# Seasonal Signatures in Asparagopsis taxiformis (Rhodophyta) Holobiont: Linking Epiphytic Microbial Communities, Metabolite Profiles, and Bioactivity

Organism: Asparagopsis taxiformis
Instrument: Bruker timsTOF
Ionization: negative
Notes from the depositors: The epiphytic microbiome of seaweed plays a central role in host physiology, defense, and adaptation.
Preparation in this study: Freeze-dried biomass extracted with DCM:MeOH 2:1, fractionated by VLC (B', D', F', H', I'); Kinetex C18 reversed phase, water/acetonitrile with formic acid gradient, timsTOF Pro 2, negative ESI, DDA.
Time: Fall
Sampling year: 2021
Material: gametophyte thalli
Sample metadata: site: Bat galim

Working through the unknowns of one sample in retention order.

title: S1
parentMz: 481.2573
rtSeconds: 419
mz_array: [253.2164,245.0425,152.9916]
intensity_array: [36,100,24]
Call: Tentatively the lipid LPG 16:1 (C22H43O9P, [M-H]-).
Peak assignments: m/z 245.0425 C6H14O8P-

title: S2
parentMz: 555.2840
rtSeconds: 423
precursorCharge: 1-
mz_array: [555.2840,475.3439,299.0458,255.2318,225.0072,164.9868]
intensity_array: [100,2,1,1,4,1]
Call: Tentatively the lipid SQMG 16:0 (C25H48O11S, [M-H]-).
Peak assignments: m/z 555.2840 C25H47O11S- precursor; m/z 225.0072 C6H9O7S-; m/z 164.9868 C4H5O5S-

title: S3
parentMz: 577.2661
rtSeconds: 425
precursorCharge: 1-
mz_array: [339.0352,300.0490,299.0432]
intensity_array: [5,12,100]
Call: Tentatively the lipid SQMG 16:0 (C25H48O11S, [M+Na-2H]-). Another ion of the same compound would help confirm this.
Peak assignments: m/z 299.0432 C9H15O9S-

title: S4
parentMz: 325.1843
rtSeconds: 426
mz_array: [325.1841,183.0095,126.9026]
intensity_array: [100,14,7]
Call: Composition C18H29O3S-; not identified further. A better scan would help confirm this.

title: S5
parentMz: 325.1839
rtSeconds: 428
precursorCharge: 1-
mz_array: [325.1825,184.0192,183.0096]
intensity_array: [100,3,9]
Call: Composition C18H29O3S-; not identified further. A better scan would help confirm this.

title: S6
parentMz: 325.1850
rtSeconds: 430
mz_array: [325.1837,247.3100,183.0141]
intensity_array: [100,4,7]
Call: Composition C18H29O3S-; not identified further. A better scan would help confirm this.

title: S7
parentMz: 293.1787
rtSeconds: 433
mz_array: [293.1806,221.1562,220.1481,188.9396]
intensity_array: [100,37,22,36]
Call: Composition C14H29O4S-; not identified further. A better scan would help confirm this.

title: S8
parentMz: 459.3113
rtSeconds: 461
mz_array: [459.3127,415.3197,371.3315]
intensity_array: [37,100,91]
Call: Composition C28H43O5-; not identified further. A better scan would help confirm this.

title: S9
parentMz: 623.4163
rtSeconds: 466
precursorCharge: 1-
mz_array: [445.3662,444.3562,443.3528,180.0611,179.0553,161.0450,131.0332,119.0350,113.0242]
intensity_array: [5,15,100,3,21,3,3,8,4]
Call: Losses from the precursor: C6H12O6 to 443.3528.

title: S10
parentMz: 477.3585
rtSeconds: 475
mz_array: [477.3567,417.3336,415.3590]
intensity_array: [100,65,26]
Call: Composition C29H49O5-; not identified further. A better scan would help confirm this.

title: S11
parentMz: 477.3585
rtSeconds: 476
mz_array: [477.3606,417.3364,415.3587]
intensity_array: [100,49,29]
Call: Composition C29H49O5-; not identified further. Class: Steroids and steroid derivatives.
Peak assignments: m/z 477.3606 C29H49O5- precursor; m/z 417.3364 C27H45O3-; m/z 415.3587 C28H47O2-

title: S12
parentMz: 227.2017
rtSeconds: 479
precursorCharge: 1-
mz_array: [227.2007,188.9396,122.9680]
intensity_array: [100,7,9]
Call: Best ion formula, uncertain: C14H27O2-.

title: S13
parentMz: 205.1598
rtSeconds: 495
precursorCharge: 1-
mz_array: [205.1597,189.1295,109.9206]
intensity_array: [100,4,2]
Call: Ion C14H21O-, likely [M-H]- of C14H22O; structure open. A better scan would help confirm this.
Peak assignments: m/z 205.1597 C14H21O- precursor; m/z 189.1295 C13H17O-
Ranked candidates for C14H22O [M-H]-: 2,4-di-tert-Butylphenol, CC(C)(C)c1ccc(O)c(C(C)(C)C)c1 (39%); 2,6-Di-tert-butylphenol, CC(C)(C)c1cccc(C(C)(C)C)c1O (22%); 2,5-Di-tert-butylphenol, CC(C)(C)c1ccc(C(C)(C)C)c(O)c1 (13%); none of these (26%)

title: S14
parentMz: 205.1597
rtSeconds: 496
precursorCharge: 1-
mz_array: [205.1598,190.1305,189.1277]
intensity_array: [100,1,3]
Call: [M-H]- of C14H22O; best candidate, uncertain: 2,4-di-tert-Butylphenol, CC(C)(C)c1ccc(O)c(C(C)(C)C)c1.
Peak assignments: m/z 205.1598 C14H21O- precursor; m/z 189.1277 C13H17O-
Ranked candidates for C14H22O [M-H]-: 2,4-di-tert-Butylphenol, CC(C)(C)c1ccc(O)c(C(C)(C)C)c1 (54%); 2,6-Di-tert-butylphenol, CC(C)(C)c1cccc(C(C)(C)C)c1O (9%); 2,5-Di-tert-butylphenol, CC(C)(C)c1ccc(C(C)(C)C)c(O)c1 (6%); none of these (31%)

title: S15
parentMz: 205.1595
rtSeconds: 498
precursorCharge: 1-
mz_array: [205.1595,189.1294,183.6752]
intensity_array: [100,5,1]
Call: Ion C14H21O-, likely [M-H]- of C14H22O; structure open. A better scan would help confirm this.
Peak assignments: m/z 205.1595 C14H21O- precursor; m/z 189.1294 C13H17O-
Ranked candidates for C14H22O [M-H]-: 2,4-di-tert-Butylphenol, CC(C)(C)c1ccc(O)c(C(C)(C)C)c1 (30%); 2,6-Di-tert-butylphenol, CC(C)(C)c1cccc(C(C)(C)C)c1O (17%); 2,5-Di-tert-butylphenol, CC(C)(C)c1ccc(C(C)(C)C)c(O)c1 (15%); 3,5-Di-tert-butylphenol, CC(C)(C)c1cc(O)cc(C(C)(C)C)c1 (7%); 3,4-ditert-butylphenol, CC(C)(C)c1ccc(O)cc1C(C)(C)C (3%); none of these (28%)

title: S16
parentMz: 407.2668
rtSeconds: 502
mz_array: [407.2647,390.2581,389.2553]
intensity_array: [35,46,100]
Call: Best ion formula, uncertain: C20H39O8-. A better scan would help confirm this.
Peak assignments: m/z 407.2647 C20H39O8- precursor; m/z 389.2553 C20H37O7-

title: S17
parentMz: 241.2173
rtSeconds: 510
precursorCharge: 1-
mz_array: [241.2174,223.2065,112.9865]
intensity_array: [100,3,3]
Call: Best ion formula, uncertain: C15H29O2-.
Peak assignments: m/z 241.2174 C15H29O2- precursor; m/z 223.2065 C15H27O-

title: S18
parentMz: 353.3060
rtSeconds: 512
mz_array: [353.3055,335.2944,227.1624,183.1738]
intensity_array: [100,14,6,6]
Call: Ion C22H41O3-, likely [M-H]- of C22H42O3; structure open. Class: Fatty Acyls. A better scan would help confirm this.
Peak assignments: m/z 353.3055 C22H41O3- precursor; m/z 335.2944 C22H39O2-
Ranked candidates for C22H42O3 [M-H]-: 12-(3-octyloxiran-2-yl)dodecanoic acid, CCCCCCCCC1OC1CCCCCCCCCCCC(=O)O (19%); none of these (81%)

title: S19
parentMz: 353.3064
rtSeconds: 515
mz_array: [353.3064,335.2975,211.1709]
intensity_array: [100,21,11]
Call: Composition C22H41O3-; not identified further. A better scan would help confirm this.

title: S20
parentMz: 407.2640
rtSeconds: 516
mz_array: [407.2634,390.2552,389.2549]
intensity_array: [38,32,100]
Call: Best ion formula, uncertain: C24H39O3S-. A better scan would help confirm this.

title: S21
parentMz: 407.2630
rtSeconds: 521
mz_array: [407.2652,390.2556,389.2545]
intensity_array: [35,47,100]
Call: Best ion formula, uncertain: C24H39O3S-. A better scan would help confirm this.

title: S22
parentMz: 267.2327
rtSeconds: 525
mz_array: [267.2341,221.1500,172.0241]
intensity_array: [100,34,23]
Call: Composition C17H31O2-; not identified further. Possibly formed in the source.

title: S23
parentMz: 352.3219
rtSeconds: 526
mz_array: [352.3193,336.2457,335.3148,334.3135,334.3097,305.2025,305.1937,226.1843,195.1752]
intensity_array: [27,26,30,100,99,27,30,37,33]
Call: Composition C22H42NO2-; not identified further. A better scan would help confirm this.

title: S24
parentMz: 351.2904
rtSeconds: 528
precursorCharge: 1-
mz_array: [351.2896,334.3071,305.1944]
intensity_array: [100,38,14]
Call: Best ion formula, uncertain: C22H39O3-. A better scan would help confirm this.

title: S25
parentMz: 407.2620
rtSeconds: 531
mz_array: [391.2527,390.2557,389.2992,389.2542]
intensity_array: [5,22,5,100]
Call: Best ion formula, uncertain: C24H39O3S-. A better scan would help confirm this.
